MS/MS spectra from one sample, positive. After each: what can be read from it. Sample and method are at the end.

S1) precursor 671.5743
(303.2329 6) C20H31O2+
(367.3361 5) C27H43+
(369.3519 86) C27H45+
(636.6031 11)
(671.5735 100) C47H75O2+ (precursor)
Call: Likely the lipid CE 20:5 (C47H74O2, [M+H]+). Estimated probability 0.74. Retention 9.2 min.

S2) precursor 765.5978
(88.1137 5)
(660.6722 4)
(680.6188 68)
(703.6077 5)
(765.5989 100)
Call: Ion formula probably C47H82NaO6+. Another ion of the same compound would help confirm this. Retention 9.3 min.

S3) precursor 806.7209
(88.1135 50)
(184.0738 8)
(343.2607 14)
(415.2769 9)
(416.2784 8)
(495.4392 73) C31H59O4+
(519.4345 14)
(521.4530 19) C33H61O4+
(535.4081 10)
(547.4731 40) C35H63O4+
(549.4854 34) C35H65O4+
(575.5015 75) C37H67O4+
(576.5183 9) C33H70NO6+
(577.5172 43) C37H69O4+
(603.5255 49) C38H69NO4+•
(680.6090 8)
(702.5999 100)
(743.4514 16)
(771.4124 12)
(771.6667 11)
(789.6516 23)
(789.6812 8)
Call: Composition C50H96NO6+; not identified further. Estimated probability 0.97. Retention 9.3 min.

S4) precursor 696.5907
(293.2112 2) C18H29O3+
(311.2214 5) C18H31O4+
(339.2885 10) C21H39O3+
(369.3518 42) C27H45+
(397.3662 14) C25H49O3+
(579.5340 2) C37H71O4+
(581.5396 19)
(661.6119 37)
(679.5572 3)
(679.6253 3)
(696.5898 100) C45H78NO4+ (precursor)
Call: Ion formula probably C45H78NO4+. Class: Steroids and steroid derivatives. Estimated probability 0.83. Retention 9.3 min.

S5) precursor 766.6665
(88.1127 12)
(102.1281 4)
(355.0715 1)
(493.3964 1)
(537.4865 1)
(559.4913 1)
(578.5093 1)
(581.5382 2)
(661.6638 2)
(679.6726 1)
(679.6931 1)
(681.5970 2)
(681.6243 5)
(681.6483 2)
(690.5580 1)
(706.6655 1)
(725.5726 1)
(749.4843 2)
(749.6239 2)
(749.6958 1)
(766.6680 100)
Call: By mass alone: 102.1281 C6H16N+, 88.1127 C5H14N+. Retention 9.3 min.

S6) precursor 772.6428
(161.1344 3)
(473.3606 4) C30H49O4+
(499.3781 12) C32H51O4+
(501.3923 17) C32H53O4+
(527.4095 3) C34H55O4+
(549.4862 46) C35H65O4+
(687.5616 3)
(772.6400 100) C48H86NO6+ (precursor)
Call: Ion formula probably C48H86NO6+. Retention 9.3 min.

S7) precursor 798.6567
(161.1326 4) C12H17+
(391.2839 3) C24H39O4+
(501.3933 18) C32H53O4+
(525.3933 25) C34H53O4+
(527.4068 4) C34H55O4+
(575.5026 72) C37H67O4+
(798.6578 100) C50H88NO6+ (precursor)
Call: Ion formula probably C50H88NO6+. Retention 9.3 min.

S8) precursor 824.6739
(161.1314 2)
(501.3879 1)
(525.3920 11) C34H53O4+
(527.4088 11) C34H55O4+
(551.4067 1) C36H55O4+
(601.5150 31) C39H69O4+
(603.5314 3) C39H71O4+
(807.6517 2) C52H87O6+ (loss of NH3)
(824.6735 100) C52H90NO6+ (precursor)
Call: Ion formula probably C52H90NO6+. Retention 9.4 min.

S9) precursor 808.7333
(88.1135 14)
(184.0742 1)
(313.2775 1)
(495.4449 2) C31H59O4+
(505.3045 2)
(521.4531 4) C33H61O4+
(523.4695 9) C33H63O4+
(535.3290 2)
(535.4349 1)
(549.4842 10) C35H65O4+
(551.5057 9) C35H67O4+
(577.5189 13) C37H69O4+
(578.5161 2) C36H68NO4+
(605.5507 3) C39H73O4+
(625.5172 1)
(749.5073 1)
(757.5762 3)
(773.6151 6)
(775.5800 1)
(791.6555 1)
(791.6868 2)
(808.7223 100)
Call: Composition C50H98NO6+; not identified further. Estimated probability 0.96. Retention 9.5 min.

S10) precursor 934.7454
(88.1137 4)
(337.2717 1) C21H37O3+
(339.2896 2) C21H39O3+
(599.5047 1) C39H67O4+
(613.4849 3) C39H65O5+
(615.4982 1) C39H67O5+
(621.4897 1) C41H65O4+
(623.5003 17) C41H67O4+
(625.5167 15) C41H69O4+
(633.5089 1) C39H69O6+
(635.4736 1)
(647.5031 1) C43H67O4+
(649.5150 1) C43H69O4+
(749.4169 1)
(827.6757 1) C52H91O7+
(857.7037 1) C57H93O5+ (loss of C2H7NO2)
(874.5790 1)
(899.7483 2)
(917.7217 10) C59H97O7+ (loss of NH3)
(934.7537 100) C59H100NO7+ (precursor)
Call: C59H100NO7+; most likely C59H96O7 as [M+NH4]+. No structure assigned. Estimated probability 0.88. Retention 9.5 min.

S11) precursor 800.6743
(161.1324 4) C12H17+
(501.3937 20) C32H53O4+
(527.4095 28) C34H55O4+
(577.5186 77) C37H69O4+
(800.6754 100) C50H90NO6+ (precursor)
Call: Ion formula probably C50H90NO6+. Retention 9.6 min.

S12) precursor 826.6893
(161.1329 2) C12H17+
(525.3924 8) C34H53O4+
(527.4089 23) C34H55O4+
(529.4224 5) C34H57O4+
(603.5330 54) C39H71O4+
(826.6890 100) C52H92NO6+ (precursor)
Call: Ion formula probably C52H92NO6+. Retention 9.6 min.

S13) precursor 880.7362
(269.2268 1) C20H29+
(285.2226 1) C20H29O+
(287.2390 1) C20H31O+
(299.2576 1) C18H35O3+
(337.2748 2) C21H37O3+
(339.2909 2) C21H39O3+
(535.4706 5) C34H63O4+
(559.4719 10) C36H63O4+
(561.4847 10) C36H65O4+
(575.4997 1) C37H67O4+
(581.4561 1) C38H61O4+
(583.4671 3)
(597.4835 1)
(609.4834 1)
(621.4922 2) C41H65O4+
(623.5027 10) C41H67O4+
(625.5176 1) C41H69O4+
(635.5027 1) C42H67O4+
(798.6620 3) C50H88NO6+ (loss of C6H10)
(845.6996 1) C56H93O5+ (loss of H2O + NH3)
(863.7067 6) C56H95O6+ (loss of NH3)
(880.7363 100) C56H98NO6+ (precursor)
Call: Ion formula probably C56H98NO6+. Estimated probability 0.60. Retention 9.8 min.

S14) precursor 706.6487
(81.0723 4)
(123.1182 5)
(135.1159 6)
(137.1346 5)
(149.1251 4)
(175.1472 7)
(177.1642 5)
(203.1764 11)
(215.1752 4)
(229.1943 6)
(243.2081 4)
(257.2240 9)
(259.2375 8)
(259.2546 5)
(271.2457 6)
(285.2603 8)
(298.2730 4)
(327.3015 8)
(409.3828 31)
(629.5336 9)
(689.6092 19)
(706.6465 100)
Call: C48H84NO2+; most likely C48H80O2 as [M+NH4]+. No structure assigned. Retention 9.9 min.

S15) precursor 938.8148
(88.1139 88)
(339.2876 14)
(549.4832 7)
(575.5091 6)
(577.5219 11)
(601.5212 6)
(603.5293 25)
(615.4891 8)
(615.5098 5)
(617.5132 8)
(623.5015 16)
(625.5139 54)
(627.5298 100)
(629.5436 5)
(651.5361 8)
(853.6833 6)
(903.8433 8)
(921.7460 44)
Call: Composition C60H108NO6+; not identified further. A better scan would help confirm this. Retention 9.9 min.

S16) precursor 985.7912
(88.1135 10)
(900.7107 100) C58H94NO6+ (loss of C5H11N)
(925.7090 29)
(927.7319 14) C60H97NO6+•
Call: Ion formula probably C63H105N2O6+. Another ion of the same compound would help confirm this. Estimated probability 0.74. Retention 9.9 min.

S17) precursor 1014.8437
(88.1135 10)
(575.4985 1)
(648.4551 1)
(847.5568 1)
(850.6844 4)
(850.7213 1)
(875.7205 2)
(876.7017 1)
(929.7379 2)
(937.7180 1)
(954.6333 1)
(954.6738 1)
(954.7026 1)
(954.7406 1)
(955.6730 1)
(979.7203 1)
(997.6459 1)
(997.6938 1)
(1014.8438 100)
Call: Ion formula probably C66H112NO6+. A better scan would help confirm this. Retention 10.0 min.

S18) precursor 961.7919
(59.0637 4)
(599.5064 1) C39H67O4+
(600.5175 2)
(876.7093 32) C56H94NO6+ (loss of C5H11N)
(901.7109 10) C58H95NO6+•
(903.7311 5) C58H97NO6+•
(926.8064 2)
(961.7939 100) C61H105N2O6+ (precursor)
Call: Ion formula probably C61H105N2O6+. Another ion of the same compound would help confirm this. Estimated probability 0.76. Retention 10.0 min.

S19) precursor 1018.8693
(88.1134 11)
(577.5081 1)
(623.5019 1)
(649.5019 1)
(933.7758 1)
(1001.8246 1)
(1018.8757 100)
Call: Ion formula probably C66H116NO6+. A better scan would help confirm this. Retention 10.2 min.

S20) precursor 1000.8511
(88.1136 2)
(102.0928 1)
(102.1290 4) C6H16N+
(116.1440 1) C7H18N+
(118.0863 1) C5H12NO2+
(625.5093 1)
(626.5270 1) C39H71NaO4+•
(627.5297 2) C39H72NaO4+
(653.5524 3) C41H74NaO4+
(655.5587 2)
(677.5652 1) C40H78NaO6+
(678.5747 5)
(679.5793 6) C41H77NO6+•
(699.5354 1)
(701.5731 1) C42H78NaO6+
(895.8661 5) C57H115O6+
(905.7447 1)
(906.7534 1)
(940.7397 1)
(983.7910 1)
(983.8273 3) C60H112NaO8+ (loss of NH3)
(1000.8395 100)
Call: Ion formula probably C60H115NNaO8+. Another ion of the same compound would help confirm this. Estimated probability 0.60. Retention 10.4 min.

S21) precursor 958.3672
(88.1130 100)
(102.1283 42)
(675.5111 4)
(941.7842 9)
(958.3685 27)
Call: By mass alone: 102.1283 C6H16N+, 88.1130 C5H14N+. Retention 10.5 min.

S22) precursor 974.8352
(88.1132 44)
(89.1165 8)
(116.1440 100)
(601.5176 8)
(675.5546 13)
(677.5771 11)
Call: By mass alone: 116.1440 C7H18N+, 88.1132 C5H14N+. Retention 10.5 min.

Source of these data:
Organism or sample type: Homo sapiens
Run details: clinical group: healthy control; material: plasma; treatment: rest; method: reversed-phase LC-MS, positive mode, QTOF
Dataset: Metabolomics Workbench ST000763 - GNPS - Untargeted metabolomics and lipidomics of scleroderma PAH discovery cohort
